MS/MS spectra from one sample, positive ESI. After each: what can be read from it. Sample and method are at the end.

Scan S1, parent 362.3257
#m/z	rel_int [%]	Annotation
54.042	40
57.069	20	C4H9+
67.053	44	C5H7+
70.065	100	C4H8N+
71.086	43	C5H11+
72.080	66	C4H10N+
88.075	26	C4H10NO+
290.192	4
Call: Best ion formula, uncertain: C20H44NO4+. Estimated probability 0.65. Elutes at 14.2 min.

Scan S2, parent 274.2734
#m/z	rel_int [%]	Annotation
55.054	36	C4H7+
57.069	100	C4H9+
58.073	31
70.065	26	C4H8N+
88.078	11
91.054	7
116.062	27
168.095	14
Call: Composition C16H36NO2+; not identified further. A better scan would help confirm this. Estimated probability 0.96. Elutes at 14.2 min.
Ranked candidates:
  Dodecyl isobutyrate, CCCCCCCCCCCCOC(=O)C(C)C as [M+NH4]+ 0.29
  Lauryldiethanolamine, CCCCCCCCCCCCN(CCO)CCO as [M+H]+ 0.08
  Dodecyl butyrate, CCCCCCCCCCCCOC(=O)CCC as [M+NH4]+ 0.07
  something else 0.56

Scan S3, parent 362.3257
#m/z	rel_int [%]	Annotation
71.084	1
85.099	1
88.078	3
89.060	3
212.164	1
213.239	4
223.130	1
256.263	14	C16H34NO+
257.266	6
280.860	1
300.291	20	C18H38NO2+ (C2H6O2 lost)
301.293	6
304.222	1
362.326	100	precursor
Call: Composition C20H44NO4+; not identified further. A better scan would help confirm this. Estimated probability 0.94. Elutes at 14.2 min.

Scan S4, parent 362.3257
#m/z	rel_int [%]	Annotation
53.038	13
55.055	14	C4H7+
57.070	86	C4H9+
58.065	23	C3H8N+
70.065	100	C4H8N+
71.086	38	C5H11+
72.088	21
87.044	13	C4H7O2+
88.075	47	C4H10NO+
102.091	23	C5H12NO+
132.103	15
146.116	38
161.130	21
300.291	18	C18H38NO2+ (C2H6O2 lost)
Call: Best ion formula, uncertain: C20H44NO4+. A better scan would help confirm this. Estimated probability 0.89. Elutes at 14.2 min.

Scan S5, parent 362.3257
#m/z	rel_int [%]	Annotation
56.049	45	C3H6N+
70.065	100	C4H8N+
74.005	26
88.075	6	C4H10NO+
101.078	6
102.091	15	C5H12NO+
133.102	22
236.117	20
336.268	17
344.793	3
Call: Composition C20H44NO4+; not identified further. A better scan would help confirm this. Estimated probability 0.92. Elutes at 14.2 min.
Ranked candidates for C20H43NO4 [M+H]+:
  CCCCCCCCCCCCN(CCOCCO)CCOCCO 0.24
  something else 0.76

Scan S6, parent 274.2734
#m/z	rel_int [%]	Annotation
57.070	100	C4H9+
58.074	13
69.071	4	C5H9+
70.064	35
71.086	12	C5H11+
93.067	6
97.064	5	C6H9O+
102.089	5
106.088	5
119.085	2
132.101	11
212.241	6
231.111	6
Call: [M+NH4]+ of C16H32O2; a weak lead is Palmitic acid, CCCCCCCCCCCCCCCC(=O)O or something close to it. Estimated probability 0.53. Elutes at 14.2 min.

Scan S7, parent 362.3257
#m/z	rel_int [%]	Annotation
70.065	8	C4H8N+
83.084	5
88.075	3	C4H10NO+
102.090	1	C5H12NO+
117.054	5	C5H9O3+
154.129	3
184.204	2
256.262	15	C16H34NO+
257.269	3
300.290	22	C18H38NO2+ (C2H6O2 lost)
301.294	8
344.319	2
345.296	2
362.325	100	precursor
Call: Composition C20H44NO4+; not identified further. A better scan would help confirm this. Estimated probability 0.94. Elutes at 14.2 min.

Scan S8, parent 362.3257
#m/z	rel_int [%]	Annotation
60.044	5	C2H6NO+
82.073	4
88.075	6	C4H10NO+
107.070	4	C4H11O3+
194.137	3
242.245	1
256.267	17
270.275	3
300.290	54	C18H38NO2+ (C2H6O2 lost)
301.291	6
304.233	3
318.235	6
320.263	2
362.326	100	precursor
Call: Composition C20H44NO4+; not identified further. A better scan would help confirm this. Estimated probability 0.93. Elutes at 14.2 min.
Ranked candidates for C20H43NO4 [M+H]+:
  CCCCCCCCCCCCN(CCOCCO)CCOCCO 0.31
  something else 0.69

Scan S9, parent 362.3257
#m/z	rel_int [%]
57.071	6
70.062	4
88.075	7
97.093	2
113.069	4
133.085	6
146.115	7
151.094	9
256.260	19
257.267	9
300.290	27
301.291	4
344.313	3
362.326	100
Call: Best ion formula, uncertain: C20H44NO4+. A better scan would help confirm this. Elutes at 14.2 min.

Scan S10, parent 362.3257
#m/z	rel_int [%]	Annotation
58.065	4	C3H8N+
70.066	8
88.076	5	C4H10NO+
89.059	2
102.093	3
146.118	5	C7H16NO2+
202.054	5
256.263	17	C16H34NO+
296.213	1
300.288	49	C18H38NO2+ (C2H6O2 lost)
301.294	5
318.235	5
321.809	1
362.326	100	precursor
Call: [M+H]+ of C20H43NO4; a weak lead is CCCCCCCCCCCCN(CCOCCO)CCOCCO or something close to it. Class: Organonitrogen compounds. Estimated probability 0.53. Elutes at 14.3 min.
Ranked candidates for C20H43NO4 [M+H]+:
  CCCCCCCCCCCCN(CCOCCO)CCOCCO 0.53
  something else 0.47

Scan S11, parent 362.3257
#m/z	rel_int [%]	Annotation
57.070	100	C4H9+
59.050	41	C3H7O+
70.065	28	C4H8N+
71.084	46
84.081	25	C5H10N+
88.076	15	C4H10NO+
94.064	18
95.067	46
98.096	18	C6H12N+
106.067	21
159.104	27
160.073	12
182.093	21
213.241	18
Call: Composition C20H44NO4+; not identified further. A better scan would help confirm this. Estimated probability 0.93. Elutes at 14.3 min.
Ranked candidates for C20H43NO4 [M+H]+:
  CCCCCCCCCCCCN(CCOCCO)CCOCCO 0.24
  something else 0.76

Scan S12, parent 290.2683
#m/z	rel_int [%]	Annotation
56.050	29	C3H6N+
58.065	14	C3H8N+
88.076	16	C4H10NO+
118.086	37	C5H12NO2+
122.078	23
212.232	7
228.229	15
229.231	14
234.143	6
242.247	61	C15H32NO+ (CH4O2 lost)
243.252	9
244.256	11
254.228	10
290.267	100	precursor
Call: C16H36NO3+; most likely C16H35NO3 as [M+H]+. No structure assigned. Estimated probability 0.71. Elutes at 14.3 min.

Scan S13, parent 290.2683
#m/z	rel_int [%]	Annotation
56.049	100	C3H6N+
57.070	99	C4H9+
58.075	22
67.053	32	C5H7+
88.023	42
88.072	29
95.087	26
105.035	19
128.061	31
160.109	28
Call: Best ion formula, uncertain: C16H36NO3+. Estimated probability 0.58. Elutes at 14.3 min.
Ranked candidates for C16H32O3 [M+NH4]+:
  hydroxyhexadecanoate, CCCCCCCCCCCCCCC(O)C(=O)O 0.28
  Hexadecanoic acid, 8-hydroxy-, (S)-, CCCCCCCCC(O)CCCCCCC(=O)O 0.03
  something else 0.69

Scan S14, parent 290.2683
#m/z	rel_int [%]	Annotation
57.070	23	C4H9+
58.067	20
74.060	22	C3H8NO+
86.061	8	C4H8NO+
88.074	13
118.086	16	C5H12NO2+
119.089	12
122.078	8
210.220	6
229.234	11
242.247	57	C15H32NO+ (CH4O2 lost)
243.251	13
244.256	7
290.268	100	precursor
Call: Composition C16H36NO3+; not identified further. A better scan would help confirm this. Estimated probability 0.98. Elutes at 14.3 min.

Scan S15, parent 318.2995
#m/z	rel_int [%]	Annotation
57.070	100	C4H9+
58.066	53
69.068	35
70.065	97
84.081	9
93.068	8
102.091	29
107.075	3
180.068	29
289.121	29
Call: Best ion formula, uncertain: C18H40NO3+. Estimated probability 0.81. Elutes at 14.3 min.

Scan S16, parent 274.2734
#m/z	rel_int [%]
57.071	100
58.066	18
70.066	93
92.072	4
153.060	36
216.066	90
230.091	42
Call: C16H36NO2+; most likely C16H35NO2 as [M+H]+. No structure assigned. Much of the strong signal is not assigned to this ion. Elutes at 14.3 min.

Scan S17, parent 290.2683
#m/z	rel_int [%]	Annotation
56.048	23
58.066	29
59.069	17
60.046	6
74.062	15
85.101	9	C6H13+
88.076	83	C4H10NO+
103.094	14
119.083	21
122.080	17	C4H12NO3+
228.232	18	C14H30NO+ (C2H6O2 lost)
242.248	100	C15H32NO+ (CH4O2 lost)
243.248	8
290.269	85	precursor
Call: Composition C16H36NO3+; not identified further. A better scan would help confirm this. Estimated probability 0.92. Elutes at 14.3 min.
Ranked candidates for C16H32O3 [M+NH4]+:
  16-hydroxypalmitic acid, O=C(O)CCCCCCCCCCCCCCCO 0.26
  hydroxyhexadecanoate, CCCCCCCCCCCCCCC(O)C(=O)O 0.04
  something else 0.70

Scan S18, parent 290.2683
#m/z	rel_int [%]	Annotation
55.057	28
57.070	100	C4H9+
58.065	8	C3H8N+
70.065	53	C4H8N+
70.091	3
88.077	34
Call: C16H36NO3+; most likely C16H35NO3 as [M+H]+. No structure assigned. Estimated probability 0.77. Elutes at 14.3 min.
Ranked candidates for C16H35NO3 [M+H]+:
  2-[decyl-[2-(2-hydroxyethoxy)ethyl]amino]ethanol, CCCCCCCCCCN(CCO)CCOCCO 0.20
  2-[2-decoxyethyl(2-hydroxyethyl)amino]ethanol, CCCCCCCCCCOCCN(CCO)CCO 0.11
  something else 0.69

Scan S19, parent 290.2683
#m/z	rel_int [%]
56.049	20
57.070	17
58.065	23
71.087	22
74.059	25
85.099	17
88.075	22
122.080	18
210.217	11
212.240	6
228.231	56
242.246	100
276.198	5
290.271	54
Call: By mass alone: 122.080 C4H12NO3+, 88.075 C4H10NO+, 74.059 C3H8NO+, 58.065 C3H8N+, 57.070 C4H9+, 56.049 C3H6N+. Formula: undetermined. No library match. Elutes at 14.3 min.

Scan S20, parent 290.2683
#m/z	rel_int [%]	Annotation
56.050	53	C3H6N+
57.070	100	C4H9+
58.066	49	C3H8N+
58.074	53
70.065	64	C4H8N+
88.075	65	C4H10NO+
133.092	8
275.097	40
Call: Composition C16H36NO3+; not identified further. A better scan would help confirm this. Estimated probability 0.91. Elutes at 14.3 min.
Ranked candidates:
  16-hydroxypalmitic acid, O=C(O)CCCCCCCCCCCCCCCO as [M+NH4]+ 0.30
  CC(C)(CO)CCCCN(O)CCCCC(C)(C)CO as [M+H]+ 0.09
  hydroxyhexadecanoate, CCCCCCCCCCCCCCC(O)C(=O)O as [M+NH4]+ 0.07
  something else 0.54

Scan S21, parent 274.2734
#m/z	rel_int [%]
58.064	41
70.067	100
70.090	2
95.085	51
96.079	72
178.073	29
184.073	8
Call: Composition C16H36NO2+; not identified further. A better scan would help confirm this. Elutes at 14.3 min.

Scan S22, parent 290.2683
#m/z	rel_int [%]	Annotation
55.054	26	C4H7+
56.050	48	C3H6N+
57.071	58	C4H9+
58.073	33
69.070	25	C5H9+
70.064	45	C4H8N+
74.059	20
85.103	11
88.075	100	C4H10NO+
213.052	18
244.134	15
Call: C16H36NO3+; most likely C16H35NO3 as [M+H]+. No structure assigned. Estimated probability 0.79. Elutes at 14.3 min.
Ranked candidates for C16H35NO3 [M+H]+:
  12-[bis(2-hydroxyethyl)amino]dodecan-1-ol, OCCCCCCCCCCCCN(CCO)CCO 0.12
  something else 0.88

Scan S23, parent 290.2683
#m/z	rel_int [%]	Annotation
56.049	45	C3H6N+
57.070	54	C4H9+
60.044	26	C2H6NO+
71.087	6
88.075	100	C4H10NO+
90.079	22
102.079	23
178.064	14
188.946	8
210.220	26
243.249	6
272.257	23	C16H34NO2+ (H2O lost)
Call: Best ion formula, uncertain: C16H36NO3+. Estimated probability 0.77. Elutes at 14.4 min.

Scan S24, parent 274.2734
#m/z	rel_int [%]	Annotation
55.042	57
57.070	77	C4H9+
58.066	11
68.049	58	C4H6N+
70.065	100	C4H8N+
92.027	36
147.107	39
219.101	19
Call: [M+H]+ of C16H35NO2; a weak lead is Lauryldiethanolamine, CCCCCCCCCCCCN(CCO)CCO or something close to it. Class: Fatty Acyls. Estimated probability 0.56. Elutes at 14.4 min.
Ranked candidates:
  Lauryldiethanolamine, CCCCCCCCCCCCN(CCO)CCO as [M+H]+ 0.56
  Ethyl myristate, CCCCCCCCCCCCCC(=O)OCC as [M+NH4]+ 0.07
  something else 0.37

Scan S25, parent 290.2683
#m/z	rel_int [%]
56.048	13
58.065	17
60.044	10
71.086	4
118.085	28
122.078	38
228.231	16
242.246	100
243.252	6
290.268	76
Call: Composition C16H36NO3+; not identified further. A better scan would help confirm this. Elutes at 14.4 min.

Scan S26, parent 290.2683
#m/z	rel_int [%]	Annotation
56.052	9
57.070	41	C4H9+
58.066	28	C3H8N+
69.068	19
70.065	8	C4H8N+
81.068	13
88.076	100	C4H10NO+
89.075	32
119.089	15
149.021	15
204.956	6
221.113	23
Call: C16H36NO3+; most likely C16H35NO3 as [M+H]+. No structure assigned. A better scan would help confirm this. Estimated probability 0.83. Elutes at 14.4 min.
Ranked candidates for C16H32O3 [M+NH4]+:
  hydroxyhexadecanoate, CCCCCCCCCCCCCCC(O)C(=O)O 0.13
  something else 0.87

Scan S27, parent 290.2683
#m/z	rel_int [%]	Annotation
58.065	34	C3H8N+
72.086	4
74.059	21
88.075	25	C4H10NO+
104.070	12	C4H10NO2+
122.080	3	C4H12NO3+
167.100	4
242.246	47	C15H32NO+ (CH4O2 lost)
243.253	12
244.245	9
272.263	4
273.258	17
290.268	100	precursor
Call: C16H36NO3+; most likely C16H35NO3 as [M+H]+. No structure assigned. A better scan would help confirm this. Estimated probability 0.79. Elutes at 14.4 min.

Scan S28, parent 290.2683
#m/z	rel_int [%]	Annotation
56.050	37	C3H6N+
57.071	22
58.067	11
70.045	6
70.065	7	C4H8N+
88.076	100	C4H10NO+
97.088	13
120.053	14
126.098	14
146.061	5
158.083	2
186.124	8
222.182	4
Call: C16H36NO3+; most likely C16H35NO3 as [M+H]+. No structure assigned. A better scan would help confirm this. Estimated probability 0.83. Elutes at 14.4 min.
Ranked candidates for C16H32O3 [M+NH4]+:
  hydroxyhexadecanoate, CCCCCCCCCCCCCCC(O)C(=O)O 0.17
  something else 0.83

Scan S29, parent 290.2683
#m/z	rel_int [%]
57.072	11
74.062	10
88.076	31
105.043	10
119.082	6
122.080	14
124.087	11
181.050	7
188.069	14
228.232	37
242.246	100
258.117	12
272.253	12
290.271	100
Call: By mass alone: 88.076 C4H10NO+. Tentative formulas, best first: C16H36NO3+ 0.40. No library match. Elutes at 14.4 min.

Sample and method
Instrument: 6545 Q-TOF LC/MS
Method: Agilent 6545 Q-TOF LC/MS
Run type: blank
Dataset: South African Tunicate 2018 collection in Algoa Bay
